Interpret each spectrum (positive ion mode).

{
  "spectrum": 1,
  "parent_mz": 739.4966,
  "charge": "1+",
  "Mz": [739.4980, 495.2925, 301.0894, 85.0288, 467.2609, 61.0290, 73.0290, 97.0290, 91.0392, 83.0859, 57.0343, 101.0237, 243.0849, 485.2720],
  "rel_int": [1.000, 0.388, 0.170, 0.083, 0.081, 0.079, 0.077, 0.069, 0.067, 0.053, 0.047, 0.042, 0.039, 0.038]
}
By mass alone: 101.0237 C4H5O3+, 97.0290 C5H5O2+, 91.0392 C3H7O3+, 85.0288 C4H5O2+, 83.0859 C6H11+, 73.0290 C3H5O2+, 61.0290 C2H5O2+. Tentative formulas, best first: C39H72NaO11+ (score 0.21, explains 79%). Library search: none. It comes off at 735 s.

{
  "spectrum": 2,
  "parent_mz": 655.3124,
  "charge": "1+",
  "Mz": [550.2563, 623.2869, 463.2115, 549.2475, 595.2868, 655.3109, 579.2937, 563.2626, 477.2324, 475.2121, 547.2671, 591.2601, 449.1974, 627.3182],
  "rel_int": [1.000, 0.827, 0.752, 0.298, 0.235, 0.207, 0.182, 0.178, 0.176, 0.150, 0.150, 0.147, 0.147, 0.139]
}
Likely formula C37H42N4O7 ([M+H]+, ion C37H43N4O7+). Likely class: Tetrapyrroles and derivatives. It comes off at 695 s.
Assigned peaks: 475.2121 C29H31O6+ | 477.2324 C35H29N2+ | 549.2475 C30H35N3O7+• | 550.2563 C30H36N3O7+ | 563.2626 C31H37N3O7+• | 591.2601 C35H35N4O5+ (loss of C2H8O2) | 623.2869 C36H39N4O6+ (loss of CH4O) | 627.3182 C36H43N4O6+ (loss of CO) | 655.3109 C37H43N4O7+ precursor
Possible structures for C37H42N4O7 [M+H]+ (probability): C=Cc1c(C)c2cc3[nH]c(cc4nc(c(CC(=O)OC)c5nc(cc1[nH]2)C(C)=C5C(=O)OC)C(CCC(=O)OC)C4C)c(C)c3CCO (14%) | not listed (86%)

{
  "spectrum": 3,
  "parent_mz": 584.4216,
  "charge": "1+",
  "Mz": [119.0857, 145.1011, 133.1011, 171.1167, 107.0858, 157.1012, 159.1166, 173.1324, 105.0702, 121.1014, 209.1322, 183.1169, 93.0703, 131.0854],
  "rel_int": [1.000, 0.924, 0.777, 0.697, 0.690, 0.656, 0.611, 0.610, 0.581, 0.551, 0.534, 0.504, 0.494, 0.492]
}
By mass alone: 173.1324 C13H17+, 171.1167 C13H15+, 157.1012 C12H13+, 145.1011 C11H13+, 133.1011 C10H13+, 131.0854 C10H11+, 121.1014 C9H13+, 119.0857 C9H11+, 107.0858 C8H11+, 105.0702 C8H9+, 93.0703 C7H9+. No formula scored well. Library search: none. It comes off at 707 s.

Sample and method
Source: Synechococcus elongatus
Acquired on: Q Exactive HF
Preparation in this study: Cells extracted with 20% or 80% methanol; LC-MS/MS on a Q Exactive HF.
Strain: PCC 7942
Extract: 80% methanol
Genotype: cutA deletion
Dataset: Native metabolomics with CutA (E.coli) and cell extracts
